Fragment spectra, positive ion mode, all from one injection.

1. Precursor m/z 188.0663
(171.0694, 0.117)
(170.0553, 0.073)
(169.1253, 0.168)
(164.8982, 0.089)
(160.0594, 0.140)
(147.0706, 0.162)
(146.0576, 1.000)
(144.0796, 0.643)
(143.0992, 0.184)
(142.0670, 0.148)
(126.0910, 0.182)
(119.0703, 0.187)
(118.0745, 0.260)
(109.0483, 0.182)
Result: Mass differences fit C2H2O to 146.0576. Low-mass fragments fit 119.0703 C5H11O3+, 109.0483 C3H9O4+. Eluted at 1.7 min.

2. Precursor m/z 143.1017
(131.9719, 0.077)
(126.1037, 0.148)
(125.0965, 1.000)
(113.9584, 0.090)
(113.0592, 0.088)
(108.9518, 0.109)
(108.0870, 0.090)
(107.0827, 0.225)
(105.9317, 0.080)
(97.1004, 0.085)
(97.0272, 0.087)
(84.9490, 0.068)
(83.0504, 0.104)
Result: Mass differences fit 2 H2O to 107.0827. Eluted at 1.8 min.

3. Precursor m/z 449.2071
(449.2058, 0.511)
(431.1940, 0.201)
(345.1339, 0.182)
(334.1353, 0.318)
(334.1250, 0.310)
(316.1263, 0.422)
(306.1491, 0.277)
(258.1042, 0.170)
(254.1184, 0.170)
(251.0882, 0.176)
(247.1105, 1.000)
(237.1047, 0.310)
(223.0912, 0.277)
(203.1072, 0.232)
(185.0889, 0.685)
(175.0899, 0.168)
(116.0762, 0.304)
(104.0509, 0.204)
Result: Ion C18H33N4O7S+, likely [M+H]+ of C18H32N4O7S; structure open. A better scan would help confirm this. Estimated probability 0.71. Eluted at 2.3 min.
Chance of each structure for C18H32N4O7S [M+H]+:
  CSCCC(NC(=O)C(NC(=O)C(N)C(C)O)C(C)O)C(=O)N1CCCC1C(=O)O 0.24
  other 0.76
Annotated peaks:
  m/z 104.0509 C7H6N+
  m/z 175.0899 C7H15N2OS+
  m/z 203.1072 C13H15O2+
  m/z 247.1105 C10H19N2O3S+
  m/z 251.0882 C8H15N2O7+ (loss of C10H18N2S)
  m/z 306.1491 C12H24N3O4S+ (loss of C6H9NO3)
  m/z 334.1250 C16H20N3O3S+ (loss of C2H13NO4)
  m/z 345.1339 C16H25O6S+ (loss of C2H8N4O)
  m/z 431.1940 C18H31N4O6S+ (loss of H2O)
  m/z 449.2058 C18H33N4O7S+ precursor

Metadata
Organism or sample type: Mus musculus
Acquired on: maXis
Preparation in this study: Mouse samples and SA113 culture extracts (EtOAc/CHCl3 or MeOH) analysed by LC-MS on a maXis qTOF instrument.
This injection: group: G2
Data set: Staphylococcus aureus SA113 - Mice atopic dermatitis experiments
